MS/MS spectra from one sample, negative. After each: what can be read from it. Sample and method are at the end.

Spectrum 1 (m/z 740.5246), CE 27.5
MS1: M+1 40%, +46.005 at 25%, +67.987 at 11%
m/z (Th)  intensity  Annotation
91.9571  9
91.9711  18
91.9767  42
108.9822  9
120.9209  10
129.9794  9  C3NO5-
137.0757  11
163.1125  11  C11H15O-
255.2334  29  C16H31O2-
277.2175  19  C18H29O2-
305.2491  100  C20H33O2-
325.0437  11
389.9589  12
Assignment: C41H75NO8P-; most likely C41H76NO8P as [M-H]-. No structure assigned. Class: Glycerophospholipids. (p = 0.92). Retention time: 618 s.

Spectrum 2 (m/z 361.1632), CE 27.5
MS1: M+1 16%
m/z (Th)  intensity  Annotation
63.9297  6
71.0142  7  C3H3O2-
83.9942  7
88.9379  7
91.9753  34
150.8178  7
220.1478  8
221.1561  64  C14H21O2-
236.1064  100
293.1764  28
Assignment: C18H26NaO6-; most likely C17H26O4 as [M-H+HCOONa]-. No structure assigned. Another ion of the same compound would help confirm this. (p = 0.72). Retention time: 607 s.

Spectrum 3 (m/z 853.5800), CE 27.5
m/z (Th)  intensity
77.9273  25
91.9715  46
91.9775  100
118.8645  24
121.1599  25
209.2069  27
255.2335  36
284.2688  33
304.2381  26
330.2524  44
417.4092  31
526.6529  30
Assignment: Ion formula probably C47H83NO10P-. The selected precursor is its M+1 isotope peak. Retention time: 618 s.

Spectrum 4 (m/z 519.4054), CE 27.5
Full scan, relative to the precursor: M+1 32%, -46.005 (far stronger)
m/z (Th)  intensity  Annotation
91.9762  100
126.0528  22
261.9181  27
473.3980  47  C31H53O3-
Assignment: Ion formula probably C32H55O5-. A better scan would help confirm this. (p = 0.90). Retention time: 618 s.

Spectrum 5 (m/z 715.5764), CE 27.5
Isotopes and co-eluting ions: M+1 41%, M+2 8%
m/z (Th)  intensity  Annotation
54.9029  3
55.9975  3
60.9252  3
78.9594  33  O3P-
91.9732  8
91.9785  6
158.1117  4
168.0442  100  C4H11NO4P-
281.2468  3
322.7644  4
332.0219  3
371.8422  4
424.0673  4
460.4681  4
616.1137  3
715.5767  89  C40H80N2O6P- (precursor)
Assignment: Probably SM 35:1;O2, C40H81N2O6P, as [M-H]-. (p = 0.87). Retention time: 624 s.

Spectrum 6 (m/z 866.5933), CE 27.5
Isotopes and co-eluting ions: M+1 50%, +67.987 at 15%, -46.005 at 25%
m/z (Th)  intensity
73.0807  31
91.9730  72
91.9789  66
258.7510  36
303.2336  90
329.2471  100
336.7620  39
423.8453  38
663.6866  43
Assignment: The ion is C48H85NO10P-. A better scan would help confirm this. Some main peaks are unassigned, so the spectrum may be mixed. Retention time: 607 s.

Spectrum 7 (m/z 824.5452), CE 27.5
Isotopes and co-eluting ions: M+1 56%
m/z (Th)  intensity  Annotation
91.9725  2
91.9784  2
165.9922  2
198.0183  3
205.1973  3
259.2432  10  C19H31-
283.2646  49  C18H35O2-
303.2332  100  C20H31O2-
538.3164  5  C25H49NO9P-
824.5457  3  C45H79NO10P- (precursor)
Assignment: C45H79NO10P-; most likely C45H80NO10P as [M-H]-. No structure assigned. Class: Glycerophospholipids. (p = 0.83). Retention time: 624 s.
Candidates for C45H80NO10P [M-H]-, with the chance of each: 0.09 CCCCCC=CCC=CCC=CCC=CCCCC(=O)OC(COC(=O)CCCCCCCCCCCCCCCCC)COP(=O)(O)OCCNCC(=O)O | 0.03 CCCCCC=CCC=CCC=CCC=CCCCC(=O)OC(COC(=O)CCCCCCCCCCCCCCCCC)COP(=O)(O)OCCNC(=O)OC (in silico) | 0.88 other

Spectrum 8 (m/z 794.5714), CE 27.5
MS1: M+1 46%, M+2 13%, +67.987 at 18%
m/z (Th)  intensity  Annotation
91.9777  7
135.1065  2
168.0442  5  C4H11NO4P-
206.8057  2
224.0705  3
255.2338  8  C16H31O2-
281.2484  41  C18H33O2-
283.2663  3
303.2326  9  C20H31O2-
305.2130  3
305.2487  100  C20H33O2-
331.2649  12  C22H35O2-
356.1393  3
447.4196  2
506.3270  5  C25H49NO7P-
Assignment: C45H81NO8P-; most likely C45H82NO8P as [M-H]-. No structure assigned. Class: Glycerophospholipids. (p = 0.99). Retention time: 621 s.
Candidates for C45H82NO8P [M-H]-, with the chance of each: 0.20 PE-NMe2(20:3(5Z,8Z,11Z)/18:1(11Z)), CCCCCCC=CCCCCCCCCCC(=O)OC(COC(=O)CCCC=CCC=CCC=CCCCCCCCC)COP(=O)(O)OCCN(C)C | 0.16 PE-NMe2(18:1(11Z)/20:3(8Z,11Z,14Z)), CCCCCC=CCC=CCC=CCCCCCCC(=O)OC(COC(=O)CCCCCCCCCC=CCCCCCC)COP(=O)(O)OCCN(C)C | 0.64 other

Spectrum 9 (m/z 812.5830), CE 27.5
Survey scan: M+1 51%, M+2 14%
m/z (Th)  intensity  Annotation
259.2431  7  C19H31-
303.2331  100  C20H31O2-
448.3199  4
466.3303  14  C23H49NO6P-
752.5624  7  C43H79NO7P-
Assignment: Tentatively the lipid PC O-36:4 (C44H82NO7P, [M+HCOO]-). (p = 0.59). Retention time: 606 s.

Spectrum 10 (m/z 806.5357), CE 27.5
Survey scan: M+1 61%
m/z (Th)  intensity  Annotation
82.9165  8
91.9733  60
91.9795  23
101.8501  9
113.0807  9
271.2267  10  C16H31O3-
279.2316  22  C18H31O2-
285.2593  29  C21H33-
329.2489  100  C22H33O2-
478.8526  11
494.2919  23  C23H45NO8P-
Assignment: Ion formula probably C45H77NO9P-. (p = 0.61). Retention time: 607 s.
Candidates for C45H78NO9P [M-H]-, with the chance of each: 0.05 CCCCCC=CCC=CCC=CCC=CCC=CCCC(=O)OCC(COP(=O)(O)OCCNC(=O)CCCCC)OC(=O)CCCCCCCCCCC | 0.05 CCCCCC=CCC=CCC=CCC=CCC=CCCC(=O)OCC(COP(=O)(O)OCCNC(=O)CCCCCCCCC)OC(=O)CCCCCCC | 0.05 CCCCCC=CCC=CCC=CCC=CCC=CCCC(=O)OCC(COP(=O)(O)OCCNC(=O)CCCCCCC)OC(=O)CCCCCCCCC | 0.85 other

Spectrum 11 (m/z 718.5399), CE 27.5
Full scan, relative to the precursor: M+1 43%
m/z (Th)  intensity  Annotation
168.0440  3
224.0698  2
227.2024  18  C14H27O2-
255.2334  100  C16H31O2-
283.2641  6  C18H35O2-
Assignment: Probably PE 34:0, C39H78NO8P, as [M-H]-. (p = 0.88). Retention time: 624 s.

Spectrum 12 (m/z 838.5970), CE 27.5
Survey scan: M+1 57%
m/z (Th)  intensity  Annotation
259.2431  8  C19H31-
303.2330  100  C20H31O2-
329.2496  2
474.3362  5  C25H49NO5P-
492.3465  15  C25H51NO6P-
778.5751  9  C45H81NO7P-
Assignment: C47H85NO9P-; most likely C46H84NO7P as [M+HCOO]-. No structure assigned. Class: Glycerophospholipids. (p = 0.93). Retention time: 613 s.

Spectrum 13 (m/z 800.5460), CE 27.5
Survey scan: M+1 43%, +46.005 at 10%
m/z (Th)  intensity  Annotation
57.9264  4
91.9735  21
141.1500  5
281.2489  100  C18H33O2-
737.8387  6
Assignment: Ion formula probably C43H79NO10P-. (p = 0.53). Retention time: 618 s.
Candidates for C43H80NO10P [M-H]-, with the chance of each: 0.24 CCCCCCCCC=CCCCCCCCC(=O)OCC(COP(=O)(O)OCC(N)C(=O)OC)OC(=O)CCCCCCCC=CCCCCCCCC | 0.76 other

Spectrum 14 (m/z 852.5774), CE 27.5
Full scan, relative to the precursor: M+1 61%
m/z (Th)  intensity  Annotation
91.9716  37
91.9775  71
150.9796  20  C3H4O5P-
175.1079  23
215.0456  22
255.2343  89  C16H31O2-
281.7407  23
283.2650  81  C18H35O2-
303.2345  77  C20H31O2-
329.2498  100  C22H33O2-
349.1725  22
412.8024  25
480.3134  37  C23H47NO7P-
508.3471  59
614.9756  27
Assignment: Tentatively the lipid PC 38:5 (C46H82NO8P, [M+HCOO]-). (p = 0.61). Retention time: 617 s.

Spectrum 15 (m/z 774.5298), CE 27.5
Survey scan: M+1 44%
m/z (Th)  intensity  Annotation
91.9715  2
91.9776  5
255.2334  36  C16H31O2-
281.2488  100  C18H33O2-
510.2867  2
774.5266  5  C41H77NO10P- (precursor)
Assignment: Tentatively the lipid PC 32:2 (C40H76NO8P, [M+HCOO]-). The call may need more than this one scan. (p = 0.57). Retention time: 617 s.

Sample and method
Sample origin: Mus musculus
Mass spectrometer: Thermo Q Exactive Orbitrap
Study design: Mice on different diets (control, high-fat diet, linoleic acid-enriched diet) were treated with dimethyl fumarate or vehicle in an EAE model of multiple sclerosis. Plasma lipidomics tests how diet changes the response to dimethyl fumarate.
Sample: material: blood plasma; medium: linoleic acid-enriched diet; treatment: vehicle; chromatography: Reversed phase; Thermo Acclaim C30 (150 x 2.1mm,3um); sample source: Plasma
Data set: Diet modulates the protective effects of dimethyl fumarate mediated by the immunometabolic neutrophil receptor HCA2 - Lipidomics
